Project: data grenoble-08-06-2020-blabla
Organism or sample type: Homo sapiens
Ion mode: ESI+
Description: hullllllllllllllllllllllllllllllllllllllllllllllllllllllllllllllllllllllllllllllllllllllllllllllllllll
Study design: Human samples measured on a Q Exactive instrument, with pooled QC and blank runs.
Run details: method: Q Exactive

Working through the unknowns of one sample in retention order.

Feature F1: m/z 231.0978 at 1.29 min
56.0503(9) [C3H6N+] / 58.0660(19) [C3H8N+]
70.0659(47) [C4H8N+] / 72.0450(3)
72.0815(11) [C4H10N+] / 73.0290(3)
74.0606(3) / 84.0813(3)
85.0766(9) [C4H9N2+] / 86.0844(2)
88.0399(2) / 98.0602(3)
98.0843(6) / 102.0554(40) [C4H8NO2+]
113.1077(19) [C6H13N2+] / 115.1235(2)
116.0709(100) [C5H10NO2+] / 130.0740(4)
144.0903(3) / 157.0610(11) [C6H9N2O3+ (loss of C3H6O2)]
157.0972(61) [C7H13N2O2+ (loss of C2H2O3)] / 159.1129(12) [C7H15N2O2+ (loss of C2O3)]
185.0557(4) / 185.0920(20) [C8H13N2O3+ (loss of CH2O2)]
196.0605(2) / 203.1026(94) [C8H15N2O4+ (loss of CO)]
213.0871(11) [C9H13N2O4+ (loss of H2O)] / 231.0976(38) [C9H15N2O5+ precursor]
Ion C9H15N2O5+, likely [M+H]+ of C9H14N2O5; structure open. Class: Carboxylic acids and derivatives. Estimated probability 0.85.

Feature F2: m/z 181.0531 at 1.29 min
53.0394(3) / 55.0186(5) [C3H3O+]
55.0551(3) / 57.0343(4) [C3H5O+]
61.0113(3) / 61.0293(7) [C2H5O2+]
65.0064(9) [CH5OS+] / 67.0551(2)
69.0343(100) [C4H5O+] / 71.0135(2)
71.0498(6) [C4H7O+] / 75.0270(7) [C3H7S+]
79.0554(2) / 81.0340(8) [C5H5O+]
81.0705(3) / 87.0269(8) [C4H7S+ (loss of C2H6O4)]
96.0447(2) / 99.0445(7) [C5H7O2+ (loss of CH6O2S)]
103.0219(4) / 115.0215(4) [C5H7OS+ (loss of CH6O3)]
117.0372(3) / 124.0507(8)
133.0319(17) [C5H9O2S+ (loss of CH4O2)] / 135.1172(2)
138.0663(2) / 142.0614(3)
163.0424(20) [C6H11O3S+ (loss of H2O)] / 181.0527(7) [C6H13O4S+ precursor]
Ion C6H13O4S+, likely [M+H]+ of C6H12O4S; structure open. Estimated probability 0.84.
Candidates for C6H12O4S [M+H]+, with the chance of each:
C[S+]([O-])C=CC(O)C(O)CO (in silico) 0.07
5-(hydroxymethyl)-3-methylsulfanyloxolane-2,4-diol, CSC1C(O)OC(CO)C1O 0.04
2-(hydroxymethyl)-4-methylsulfanyloxolane-3,4-diol, CSC1(O)COC(CO)C1O 0.03
something else 0.86

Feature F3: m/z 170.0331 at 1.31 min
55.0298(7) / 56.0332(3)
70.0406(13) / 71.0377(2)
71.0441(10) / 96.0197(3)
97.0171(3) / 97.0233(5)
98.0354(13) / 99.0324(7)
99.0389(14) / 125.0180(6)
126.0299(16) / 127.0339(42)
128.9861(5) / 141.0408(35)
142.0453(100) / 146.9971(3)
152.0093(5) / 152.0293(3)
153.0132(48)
Low-mass fragments fit 98.0354 C3H4N3O+, 70.0406 C2H4N3+.

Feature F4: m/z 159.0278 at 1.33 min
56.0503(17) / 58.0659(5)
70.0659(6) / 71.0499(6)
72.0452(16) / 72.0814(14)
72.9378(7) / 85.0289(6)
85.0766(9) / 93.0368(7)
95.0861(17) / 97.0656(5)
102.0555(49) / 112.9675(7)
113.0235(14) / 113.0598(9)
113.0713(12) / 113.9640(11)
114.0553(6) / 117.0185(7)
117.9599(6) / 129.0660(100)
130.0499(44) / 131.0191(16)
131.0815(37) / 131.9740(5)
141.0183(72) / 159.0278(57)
Best ion formula, uncertain: C5H4N4NaO+. This ion alone may not settle the call. Some main peaks are unassigned, so the spectrum may be mixed.

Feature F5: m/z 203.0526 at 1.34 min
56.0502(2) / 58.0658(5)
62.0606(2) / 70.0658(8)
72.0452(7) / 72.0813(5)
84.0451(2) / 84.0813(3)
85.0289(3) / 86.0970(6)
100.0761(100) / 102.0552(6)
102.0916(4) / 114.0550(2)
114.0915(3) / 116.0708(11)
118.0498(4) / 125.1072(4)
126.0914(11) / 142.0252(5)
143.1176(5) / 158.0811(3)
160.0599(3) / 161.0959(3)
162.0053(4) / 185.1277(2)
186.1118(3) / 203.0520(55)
Best ion formula, uncertain: C6H12NaO6+. Some main peaks are unassigned, so the spectrum may be mixed.

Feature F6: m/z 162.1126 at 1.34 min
55.0186(1) [C3H3O+] / 55.0551(2) [C4H7+]
57.0342(1) / 58.0662(1)
60.0816(21) [C3H10N+] / 62.0609(3) [C2H8NO+]
70.0295(1) / 70.0659(1)
73.0290(1) / 84.9603(6)
85.0290(9) [C4H5O2+ (loss of C3H11NO)] / 88.0399(2) [C3H6NO2+ (loss of C4H10O)]
98.0605(8) [C5H8NO+ (loss of C2H8O2)] / 99.0445(1)
101.0239(4) / 102.0918(9) [C5H12NO+ (loss of C2H4O2)]
102.9707(1) / 103.0394(27) [C4H7O3+ (loss of C3H9N)]
114.9566(1) / 116.0710(2) [C5H10NO2+ (loss of C2H6O)]
116.9720(2) / 126.0551(34)
132.9669(1) / 134.0699(1)
139.0297(1) / 143.9969(1)
144.0656(17) / 162.1125(100) [C7H16NO3+ precursor]
Ion formula C7H16NO3+; adduct and structure open. Estimated probability 1.00.

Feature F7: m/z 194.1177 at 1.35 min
58.0660(19) [C3H8N+] / 107.0496(8) [C7H7O+ (loss of C4H9NO)]
129.0184(1) / 130.0217(6)
135.0442(67) [C8H7O2+ (loss of C3H9N)] / 140.0062(2)
158.0164(2) / 194.1176(100) [C11H16NO2+ precursor]
[M]+ of C11H16NO2; best candidate, uncertain: (4-carboxyphenyl)methyl-trimethylazanium, C[N+](C)(C)Cc1ccc(C(=O)O)cc1. Estimated probability 0.57.
Candidates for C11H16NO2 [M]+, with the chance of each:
(4-carboxyphenyl)methyl-trimethylazanium, C[N+](C)(C)Cc1ccc(C(=O)O)cc1 0.57
(3-carboxyphenyl)methyl-trimethylazanium, C[N+](C)(C)Cc1cccc(C(=O)O)c1 0.06
something else 0.37

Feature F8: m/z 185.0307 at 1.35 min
55.0550(3) / 69.0706(4)
69.9930(4) [C2NO2+] / 71.0247(33) [C2H3N2O+]
74.9382(3) / 81.0703(3)
83.0496(3) / 83.0860(4)
84.9603(8) / 93.0703(3)
97.0652(3) / 98.0353(3)
99.0192(6) [C3H3N2O2+ (loss of C2H2N2O2)] / 111.0445(6)
114.0302(28) [C3H4N3O2+ (loss of C2HNO2)] / 114.9565(12)
115.9643(9) / 116.9721(13)
117.9799(6) / 121.1016(4)
126.0913(5) / 132.9670(11)
133.9749(3) / 139.0750(3)
141.0407(5) [C4H5N4O2+ (loss of CO2)] / 142.0248(100) [C4H4N3O3+ (loss of HNCO)]
161.9703(6) / 185.0294(8) [C5H5N4O4+ precursor]
Best ion formula, uncertain: C5H5N4O4+. The call may need more than this one scan. Estimated probability 0.64.
Candidates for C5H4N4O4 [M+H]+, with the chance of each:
5-Hydroxyisourate, O=C1N=C(O)C2(O)NC(O)=NC2=N1 0.20
1,3,6,8-Tetraazaspiro[4.4]nonane-2,4,7,9-tetrone, O=C1NC(=O)C2(N1)NC(=O)NC2=O 0.12
4-hydroxy-3,9-dihydropurine-2,6,8-trione, O=C1N=C2C(=O)NC(=O)NC2(O)N1 0.06
O=C1NC(=O)C23NC(=O)NC2(N1)O3 0.04
8,8-dihydroxy-3H-purine-2,6-dione, O=c1[nH]c(=O)c2c([nH]1)=NC(O)(O)N=2 0.04
something else 0.54

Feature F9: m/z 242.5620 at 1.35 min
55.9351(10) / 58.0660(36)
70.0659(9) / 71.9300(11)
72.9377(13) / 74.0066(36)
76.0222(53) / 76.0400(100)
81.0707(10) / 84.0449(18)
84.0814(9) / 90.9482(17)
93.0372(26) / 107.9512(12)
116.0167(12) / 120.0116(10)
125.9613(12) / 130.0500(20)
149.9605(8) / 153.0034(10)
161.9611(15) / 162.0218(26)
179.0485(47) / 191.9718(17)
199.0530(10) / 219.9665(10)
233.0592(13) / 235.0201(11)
Unassigned.

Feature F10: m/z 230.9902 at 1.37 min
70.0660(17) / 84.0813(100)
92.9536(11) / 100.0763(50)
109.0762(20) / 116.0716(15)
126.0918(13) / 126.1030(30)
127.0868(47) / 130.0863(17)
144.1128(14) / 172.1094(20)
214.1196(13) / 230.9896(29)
Unassigned.

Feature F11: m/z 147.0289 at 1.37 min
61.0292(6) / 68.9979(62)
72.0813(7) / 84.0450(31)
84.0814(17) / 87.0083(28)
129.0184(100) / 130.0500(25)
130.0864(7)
Mass differences fit H2O to 129.0184, C2H4O2 to 87.0083. Low-mass fragments fit 87.0083 C3H3O3+, 84.0450 C4H6NO+. Commonly read as 84.0450 (glutamate or glutamine fragment), though other structures fit.

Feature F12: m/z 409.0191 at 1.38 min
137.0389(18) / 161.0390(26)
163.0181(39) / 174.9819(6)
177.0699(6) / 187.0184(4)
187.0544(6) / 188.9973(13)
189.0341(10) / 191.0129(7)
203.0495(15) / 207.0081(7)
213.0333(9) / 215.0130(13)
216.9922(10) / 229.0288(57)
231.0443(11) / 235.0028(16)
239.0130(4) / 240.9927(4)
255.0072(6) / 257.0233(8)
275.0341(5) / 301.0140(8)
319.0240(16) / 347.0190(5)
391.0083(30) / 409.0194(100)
Reads as metal adduct ion. Estimated probability 0.76.

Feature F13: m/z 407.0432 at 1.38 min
117.0398(6) / 119.0191(5)
127.0237(3) / 135.0503(5)
145.0346(21) / 163.0446(5)
175.0821(2) / 185.0653(5)
189.0238(4) / 195.0507(3)
211.0449(3) / 213.0604(8) [C6H13O8+]
215.0161(100) [C6H8NaO7+] / 229.0569(2)
239.0397(4) [C7H11O9+] / 257.0499(3)
257.9017(2) / 266.0336(2)
301.0393(5) / 371.0093(5)
389.0206(13)
[2M+Na]+ of C6H8O7, probably Citric acid, O=C(O)CC(O)(CC(=O)O)C(=O)O. Class: Carboxylic acids and derivatives. This ion alone may not settle the call. Estimated probability 0.83.

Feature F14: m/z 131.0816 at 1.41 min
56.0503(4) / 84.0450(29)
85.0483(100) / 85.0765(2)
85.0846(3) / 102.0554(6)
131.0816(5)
Ion formula C5H11N2O2+; adduct and structure open. Some main peaks are unassigned, so the spectrum may be mixed.

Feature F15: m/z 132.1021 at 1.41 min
56.0503(6) [C3H6N+ (loss of C3H8O2)] / 58.0659(3)
61.0115(10) / 69.0706(5) [C5H9+ (loss of CH5NO2)]
70.0659(2) / 74.0607(8) [C3H8NO+ (loss of C3H6O)]
84.0450(70) [C4H6NO+ (loss of C2H8O)] / 84.0814(2)
85.0483(11) / 86.0489(31)
86.0604(11) [C4H8NO+ (loss of C2H6O)] / 86.0970(100) [C5H12N+ (loss of CH2O2)]
87.0269(16) / 88.0399(2)
90.0555(32) [C3H8NO2+ (loss of C3H6)] / 102.0553(3)
114.0552(2) / 132.1018(4) [C6H14NO2+ precursor]
[M+H]+ of C6H13NO2; a weak lead is Leucine, CC(C)CC(N)C(=O)O or something close to it. Class: Carboxylic acids and derivatives. Estimated probability 0.54.
Candidates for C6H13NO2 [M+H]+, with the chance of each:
Leucine, CC(C)CC(N)C(=O)O 0.54
Isoleucine, CCC(C)C(N)C(=O)O 0.05
something else 0.41

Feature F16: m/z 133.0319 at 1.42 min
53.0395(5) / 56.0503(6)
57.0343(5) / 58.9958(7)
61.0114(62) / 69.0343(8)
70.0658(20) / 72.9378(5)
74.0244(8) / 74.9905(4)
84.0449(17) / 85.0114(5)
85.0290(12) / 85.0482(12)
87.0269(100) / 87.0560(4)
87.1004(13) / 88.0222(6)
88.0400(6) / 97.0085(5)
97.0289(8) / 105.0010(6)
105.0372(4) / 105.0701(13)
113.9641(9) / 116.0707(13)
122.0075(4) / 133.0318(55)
Mass differences fit CH2O2 to 87.0269, CH4S to 85.0290. Low-mass fragments fit 85.0290 C4H5O2+, 69.0343 C4H5O+.

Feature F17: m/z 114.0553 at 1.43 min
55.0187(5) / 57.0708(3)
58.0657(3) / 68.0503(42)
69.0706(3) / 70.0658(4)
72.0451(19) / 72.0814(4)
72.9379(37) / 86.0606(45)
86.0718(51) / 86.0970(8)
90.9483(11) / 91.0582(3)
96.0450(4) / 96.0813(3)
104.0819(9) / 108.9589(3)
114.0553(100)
Ion formula C5H8NO2+; adduct and structure open. May be an in-source fragment.

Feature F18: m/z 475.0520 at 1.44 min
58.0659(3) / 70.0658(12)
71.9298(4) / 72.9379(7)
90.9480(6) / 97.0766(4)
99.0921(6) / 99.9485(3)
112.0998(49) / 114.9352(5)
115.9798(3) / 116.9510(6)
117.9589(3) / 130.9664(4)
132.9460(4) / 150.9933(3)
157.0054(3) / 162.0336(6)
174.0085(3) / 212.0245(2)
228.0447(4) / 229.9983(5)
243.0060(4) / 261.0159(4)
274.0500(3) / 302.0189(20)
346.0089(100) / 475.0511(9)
Probably not a sample metabolite as such: iron adduct ion, FeC15H24O12Na+. Estimated probability 0.51.

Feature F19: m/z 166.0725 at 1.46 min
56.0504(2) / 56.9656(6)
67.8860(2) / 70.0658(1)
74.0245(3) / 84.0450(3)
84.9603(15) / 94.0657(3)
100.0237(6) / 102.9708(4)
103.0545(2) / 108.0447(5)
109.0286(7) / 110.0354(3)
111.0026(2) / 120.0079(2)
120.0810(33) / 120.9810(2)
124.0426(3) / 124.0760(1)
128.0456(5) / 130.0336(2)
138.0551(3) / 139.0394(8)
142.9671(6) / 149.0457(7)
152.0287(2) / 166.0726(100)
Ion C6H8N5O+, likely [M+H]+ of C6H7N5O; structure open.
